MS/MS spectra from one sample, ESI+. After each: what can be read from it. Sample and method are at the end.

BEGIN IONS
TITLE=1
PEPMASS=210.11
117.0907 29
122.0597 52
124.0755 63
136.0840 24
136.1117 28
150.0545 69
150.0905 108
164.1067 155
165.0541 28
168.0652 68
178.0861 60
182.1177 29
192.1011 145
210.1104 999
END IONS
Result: Small ions: 150.0545 C8H8NO2+, 117.0907 C6H13O2+. Elutes at 250 s.

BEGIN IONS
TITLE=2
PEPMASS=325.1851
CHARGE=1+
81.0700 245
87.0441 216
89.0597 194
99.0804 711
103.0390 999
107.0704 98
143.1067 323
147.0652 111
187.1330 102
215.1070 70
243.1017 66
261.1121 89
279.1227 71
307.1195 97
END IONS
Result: Small ions: 147.0652 C6H11O4+, 143.1067 C8H15O2+, 107.0704 C4H11O3+, 103.0390 C4H7O3+, 99.0804 C6H11O+, 89.0597 C4H9O2+, 87.0441 C4H7O2+, 81.0700 C6H9+. Often a marker: 89.0597 (polyethylene glycol unit); isomers are possible. Elutes at 259 s.

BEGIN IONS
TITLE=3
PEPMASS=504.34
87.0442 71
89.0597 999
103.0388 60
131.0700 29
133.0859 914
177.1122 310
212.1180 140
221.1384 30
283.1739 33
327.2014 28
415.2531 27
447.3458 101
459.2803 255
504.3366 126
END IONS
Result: Small ions: 133.0859 C6H13O3+, 103.0388 C4H7O3+, 89.0597 C4H9O2+, 87.0442 C4H7O2+. Often a marker: 133.0859 (polyethylene glycol unit), 89.0597 (polyethylene glycol unit); isomers are possible. Elutes at 246 s.

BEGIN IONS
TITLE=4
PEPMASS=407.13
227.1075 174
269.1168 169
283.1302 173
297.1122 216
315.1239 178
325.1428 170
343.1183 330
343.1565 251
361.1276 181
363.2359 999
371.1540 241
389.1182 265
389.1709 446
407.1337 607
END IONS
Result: No annotation. Elutes at 261 s.

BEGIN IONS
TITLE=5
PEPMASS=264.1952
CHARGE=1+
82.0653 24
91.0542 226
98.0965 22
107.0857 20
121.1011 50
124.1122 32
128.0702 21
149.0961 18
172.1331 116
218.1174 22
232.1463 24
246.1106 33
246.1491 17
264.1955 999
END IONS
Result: Small ions: 172.1331 C9H18NO2+, 149.0961 C10H13O+, 128.0702 C6H10NO2+, 124.1122 C8H14N+, 121.1011 C9H13+, 107.0857 C8H11+, 98.0965 C6H12N+, 91.0542 C7H7+, 82.0653 C5H8N+. Often a marker: 91.0542 (benzyl or tropylium); isomers are possible. Elutes at 243 s.

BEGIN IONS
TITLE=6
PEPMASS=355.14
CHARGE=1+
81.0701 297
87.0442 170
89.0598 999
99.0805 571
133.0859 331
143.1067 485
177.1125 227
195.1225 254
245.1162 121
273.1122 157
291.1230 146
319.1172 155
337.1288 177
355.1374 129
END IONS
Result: Small ions: 143.1067 C8H15O2+, 133.0859 C6H13O3+, 99.0805 C6H11O+, 89.0598 C4H9O2+, 87.0442 C4H7O2+, 81.0701 C6H9+. Often a marker: 133.0859 (polyethylene glycol unit), 89.0598 (polyethylene glycol unit); isomers are possible. Elutes at 265 s.

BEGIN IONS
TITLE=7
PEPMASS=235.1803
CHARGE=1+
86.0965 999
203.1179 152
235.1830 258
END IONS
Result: Small ions: 86.0965 C5H12N+. Often a marker: 86.0965 (leucine or isoleucine immonium); isomers are possible. Elutes at 234 s.

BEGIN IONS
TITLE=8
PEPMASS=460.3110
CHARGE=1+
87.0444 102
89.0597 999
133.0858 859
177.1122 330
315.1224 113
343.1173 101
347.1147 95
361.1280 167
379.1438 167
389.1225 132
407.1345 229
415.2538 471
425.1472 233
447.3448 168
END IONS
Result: Small ions: 133.0858 C6H13O3+, 89.0597 C4H9O2+, 87.0444 C4H7O2+. Often a marker: 133.0858 (polyethylene glycol unit), 89.0597 (polyethylene glycol unit); isomers are possible. Elutes at 237 s.

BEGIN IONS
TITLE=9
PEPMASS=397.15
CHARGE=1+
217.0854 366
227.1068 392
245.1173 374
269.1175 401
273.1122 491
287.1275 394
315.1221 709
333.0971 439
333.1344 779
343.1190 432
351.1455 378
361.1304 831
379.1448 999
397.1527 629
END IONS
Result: Unknown. Elutes at 229 s.

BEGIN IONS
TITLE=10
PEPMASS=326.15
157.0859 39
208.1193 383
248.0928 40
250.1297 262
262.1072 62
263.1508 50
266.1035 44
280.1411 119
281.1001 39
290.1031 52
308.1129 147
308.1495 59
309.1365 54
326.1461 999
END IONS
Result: Small ions: 157.0859 C8H13O3+. Elutes at 230 s.

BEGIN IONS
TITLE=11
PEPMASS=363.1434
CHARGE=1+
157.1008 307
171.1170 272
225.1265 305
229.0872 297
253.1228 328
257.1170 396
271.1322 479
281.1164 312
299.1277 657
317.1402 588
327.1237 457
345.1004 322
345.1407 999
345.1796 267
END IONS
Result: Small ions: 171.1170 C13H15+, 157.1008 C12H13+. Elutes at 255 s.

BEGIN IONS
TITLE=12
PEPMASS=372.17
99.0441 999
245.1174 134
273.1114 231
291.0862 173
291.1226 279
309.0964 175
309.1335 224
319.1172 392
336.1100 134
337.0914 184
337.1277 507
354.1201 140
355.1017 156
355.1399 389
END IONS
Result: Likely metal adduct ion. Elutes at 223 s.

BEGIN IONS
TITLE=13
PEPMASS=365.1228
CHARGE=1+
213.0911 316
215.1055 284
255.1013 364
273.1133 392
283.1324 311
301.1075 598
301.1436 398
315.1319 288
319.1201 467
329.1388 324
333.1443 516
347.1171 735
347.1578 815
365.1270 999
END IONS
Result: No confident match or formula. Elutes at 238 s.

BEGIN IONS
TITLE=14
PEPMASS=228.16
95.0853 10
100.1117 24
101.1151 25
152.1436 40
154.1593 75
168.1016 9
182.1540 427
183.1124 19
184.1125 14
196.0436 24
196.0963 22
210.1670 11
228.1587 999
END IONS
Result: Small ions: 154.1593 C10H20N+, 152.1436 C10H18N+, 100.1117 C6H14N+. Elutes at 251 s.

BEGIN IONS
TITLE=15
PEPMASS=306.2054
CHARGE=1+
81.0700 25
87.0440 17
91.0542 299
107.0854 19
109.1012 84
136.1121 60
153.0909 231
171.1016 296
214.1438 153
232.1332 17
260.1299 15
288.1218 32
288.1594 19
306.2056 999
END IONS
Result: Small ions: 171.1016 C9H15O3+, 136.1121 C9H14N+, 109.1012 C8H13+, 107.0854 C8H11+, 91.0542 C7H7+, 87.0440 C4H7O2+, 81.0700 C6H9+. Often a marker: 91.0542 (benzyl or tropylium); isomers are possible. Elutes at 255 s.

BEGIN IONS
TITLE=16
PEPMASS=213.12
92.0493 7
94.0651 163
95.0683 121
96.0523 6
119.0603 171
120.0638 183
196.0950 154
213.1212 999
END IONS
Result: Not annotated. Elutes at 249 s.

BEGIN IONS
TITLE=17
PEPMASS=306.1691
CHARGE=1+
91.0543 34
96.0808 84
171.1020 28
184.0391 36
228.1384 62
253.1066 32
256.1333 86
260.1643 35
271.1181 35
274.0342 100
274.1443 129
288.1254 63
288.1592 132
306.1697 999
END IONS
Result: Small ions: 171.1020 C9H15O3+, 96.0808 C6H10N+, 91.0543 C7H7+. Often a marker: 91.0543 (benzyl or tropylium); isomers are possible. Elutes at 225 s.

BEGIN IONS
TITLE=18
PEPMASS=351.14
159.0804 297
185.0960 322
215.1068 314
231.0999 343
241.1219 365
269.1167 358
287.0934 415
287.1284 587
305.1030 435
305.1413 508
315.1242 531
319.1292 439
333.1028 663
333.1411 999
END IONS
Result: Probably not a sample metabolite as such: calcium adduct ion, CaC18H28O2Cl+. Elutes at 223 s.

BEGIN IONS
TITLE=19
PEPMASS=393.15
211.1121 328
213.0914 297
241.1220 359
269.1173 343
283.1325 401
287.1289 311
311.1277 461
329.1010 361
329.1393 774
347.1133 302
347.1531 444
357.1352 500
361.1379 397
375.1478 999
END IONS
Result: Probably not a sample metabolite as such: calcium adduct ion, CaC15H31NO6S+. Elutes at 261 s.

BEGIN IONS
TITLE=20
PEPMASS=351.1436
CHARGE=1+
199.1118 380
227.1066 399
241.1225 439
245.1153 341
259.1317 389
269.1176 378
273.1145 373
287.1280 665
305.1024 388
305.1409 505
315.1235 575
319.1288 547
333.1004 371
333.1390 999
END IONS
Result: Not annotated. Elutes at 240 s.

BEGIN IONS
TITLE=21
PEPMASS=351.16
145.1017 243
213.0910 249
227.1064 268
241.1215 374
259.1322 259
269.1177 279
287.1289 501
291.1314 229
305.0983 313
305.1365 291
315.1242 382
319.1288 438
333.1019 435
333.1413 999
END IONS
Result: Probably not a sample metabolite as such: calcium adduct ion, CaC16H27N2O4+. Elutes at 230 s.

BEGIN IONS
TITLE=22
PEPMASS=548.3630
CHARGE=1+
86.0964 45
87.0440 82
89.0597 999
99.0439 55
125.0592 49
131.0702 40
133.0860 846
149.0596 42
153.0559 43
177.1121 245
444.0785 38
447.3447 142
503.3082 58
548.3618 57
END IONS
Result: Small ions: 133.0860 C6H13O3+, 99.0439 C5H7O2+, 89.0597 C4H9O2+, 87.0440 C4H7O2+. Often a marker: 133.0860 (polyethylene glycol unit), 89.0597 (polyethylene glycol unit); isomers are possible. Elutes at 261 s.

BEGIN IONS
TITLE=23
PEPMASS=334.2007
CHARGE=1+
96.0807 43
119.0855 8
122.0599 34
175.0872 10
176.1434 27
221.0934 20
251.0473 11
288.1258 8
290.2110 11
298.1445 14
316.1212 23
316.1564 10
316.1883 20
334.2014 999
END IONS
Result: Small ions: 122.0599 C7H8NO+, 119.0855 C9H11+, 96.0807 C6H10N+. Elutes at 226 s.

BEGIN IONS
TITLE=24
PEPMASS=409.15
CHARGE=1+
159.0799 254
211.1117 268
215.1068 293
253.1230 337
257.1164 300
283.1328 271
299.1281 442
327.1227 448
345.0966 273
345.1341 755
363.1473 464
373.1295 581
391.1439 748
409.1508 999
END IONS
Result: Small ions: 159.0799 C11H11O+. Elutes at 241 s.

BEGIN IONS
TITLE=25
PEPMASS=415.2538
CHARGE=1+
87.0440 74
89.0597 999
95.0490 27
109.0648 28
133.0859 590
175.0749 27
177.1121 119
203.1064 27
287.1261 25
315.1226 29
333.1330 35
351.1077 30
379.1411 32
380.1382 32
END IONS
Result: Small ions: 133.0859 C6H13O3+, 89.0597 C4H9O2+, 87.0440 C4H7O2+. Often a marker: 133.0859 (polyethylene glycol unit), 89.0597 (polyethylene glycol unit); isomers are possible. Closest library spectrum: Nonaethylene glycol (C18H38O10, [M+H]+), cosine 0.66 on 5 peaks; too weak to name it. Elutes at 232 s.

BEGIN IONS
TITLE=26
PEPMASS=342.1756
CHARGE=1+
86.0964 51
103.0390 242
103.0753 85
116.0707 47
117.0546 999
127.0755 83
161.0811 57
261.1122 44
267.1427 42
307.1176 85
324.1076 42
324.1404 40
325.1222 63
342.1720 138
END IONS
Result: Small ions: 161.0811 C7H13O4+, 127.0755 C7H11O2+, 117.0546 C5H9O3+, 103.0753 C5H11O2+, 103.0390 C4H7O3+, 86.0964 C5H12N+. Elutes at 238 s.

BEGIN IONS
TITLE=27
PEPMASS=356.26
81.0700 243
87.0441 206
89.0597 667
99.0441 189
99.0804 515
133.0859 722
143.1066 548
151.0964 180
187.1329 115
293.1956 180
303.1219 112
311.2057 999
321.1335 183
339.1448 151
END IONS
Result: Small ions: 151.0964 C6H15O4+, 143.1066 C8H15O2+, 133.0859 C6H13O3+, 99.0804 C6H11O+, 99.0441 C5H7O2+, 89.0597 C4H9O2+, 87.0441 C4H7O2+, 81.0700 C6H9+. Often a marker: 133.0859 (polyethylene glycol unit), 89.0597 (polyethylene glycol unit); isomers are possible. Elutes at 254 s.

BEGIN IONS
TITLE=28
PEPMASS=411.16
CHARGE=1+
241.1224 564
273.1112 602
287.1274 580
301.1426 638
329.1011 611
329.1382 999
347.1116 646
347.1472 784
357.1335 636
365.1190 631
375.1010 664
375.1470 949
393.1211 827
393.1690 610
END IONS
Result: Probably not a sample metabolite as such: calcium adduct ion, CaC15H33NO7S+. Elutes at 249 s.

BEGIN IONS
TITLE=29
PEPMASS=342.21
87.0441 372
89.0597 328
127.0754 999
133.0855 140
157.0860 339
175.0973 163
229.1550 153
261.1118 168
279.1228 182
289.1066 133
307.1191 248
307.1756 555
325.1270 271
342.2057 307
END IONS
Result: Small ions: 157.0860 C8H13O3+, 133.0855 C6H13O3+, 127.0754 C7H11O2+, 89.0597 C4H9O2+, 87.0441 C4H7O2+. Often a marker: 89.0597 (polyethylene glycol unit); isomers are possible. Elutes at 247 s.

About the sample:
Source given for the study: environmental samples
Mass spectrometer: Q Exactive
Preparation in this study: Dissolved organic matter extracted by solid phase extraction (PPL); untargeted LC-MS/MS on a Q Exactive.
Sample: material: coral reef dissolved organic matter (PPL extract); setting: coral reef incubation experiment; extract: solid phase extraction PPL
Project: Coral reef DOM - REACTOME Hawaii 2017
